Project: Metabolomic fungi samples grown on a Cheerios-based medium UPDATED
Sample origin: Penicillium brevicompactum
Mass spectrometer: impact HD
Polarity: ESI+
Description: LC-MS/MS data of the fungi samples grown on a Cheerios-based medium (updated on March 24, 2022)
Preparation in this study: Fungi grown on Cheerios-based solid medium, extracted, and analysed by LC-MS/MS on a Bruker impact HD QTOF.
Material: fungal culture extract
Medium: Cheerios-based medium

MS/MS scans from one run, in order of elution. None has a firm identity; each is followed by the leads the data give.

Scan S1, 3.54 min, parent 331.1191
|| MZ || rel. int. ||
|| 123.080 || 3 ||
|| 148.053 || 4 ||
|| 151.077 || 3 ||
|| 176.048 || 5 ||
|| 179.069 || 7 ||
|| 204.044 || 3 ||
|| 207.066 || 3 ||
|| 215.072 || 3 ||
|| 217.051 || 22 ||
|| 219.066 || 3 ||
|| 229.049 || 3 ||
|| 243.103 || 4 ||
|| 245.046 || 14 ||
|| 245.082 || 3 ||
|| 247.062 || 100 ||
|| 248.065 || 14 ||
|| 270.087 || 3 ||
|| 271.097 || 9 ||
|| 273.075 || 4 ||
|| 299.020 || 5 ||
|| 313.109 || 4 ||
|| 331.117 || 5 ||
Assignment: C18H19O6+; most likely C18H18O6 as [M+H]+. No structure assigned. (p = 0.77).
Peak assignments: 217.051: C12H9O4+; 245.046: C13H9O5+ (C5H10O lost); 247.062: C13H11O5+ (C5H8O lost); 271.097: C16H15O4+ (C2H4O2 lost); 313.109: C18H17O5+ (H2O lost); 331.117: C18H19O6+ precursor

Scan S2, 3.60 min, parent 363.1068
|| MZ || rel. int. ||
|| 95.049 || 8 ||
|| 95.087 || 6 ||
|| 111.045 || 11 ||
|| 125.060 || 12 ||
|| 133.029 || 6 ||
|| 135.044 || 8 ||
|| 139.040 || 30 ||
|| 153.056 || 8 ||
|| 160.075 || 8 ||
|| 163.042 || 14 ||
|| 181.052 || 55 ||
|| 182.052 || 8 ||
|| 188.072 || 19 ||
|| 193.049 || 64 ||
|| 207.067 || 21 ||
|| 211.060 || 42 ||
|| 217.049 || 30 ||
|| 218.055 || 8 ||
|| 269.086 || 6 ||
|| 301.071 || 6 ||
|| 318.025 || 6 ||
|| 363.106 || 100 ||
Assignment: Losses from the precursor: C6H10O4 to 217.049. Low-mass fragments fit 95.087 C7H11+.

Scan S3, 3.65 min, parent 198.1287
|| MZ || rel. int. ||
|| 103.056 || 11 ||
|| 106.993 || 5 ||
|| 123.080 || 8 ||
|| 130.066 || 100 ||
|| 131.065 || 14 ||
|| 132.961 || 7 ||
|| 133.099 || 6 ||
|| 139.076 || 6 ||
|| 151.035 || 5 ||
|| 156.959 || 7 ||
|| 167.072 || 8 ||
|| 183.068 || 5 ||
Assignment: Tentative formulas, best first: C14H16N+ (34% of fragment height). If right, neutral C14H15N, [M+H]+. If C14H16N+: fragments: 130.066 C9H8N+, 103.056 C8H7+. Losses from the precursor: C5H8 to 130.066.
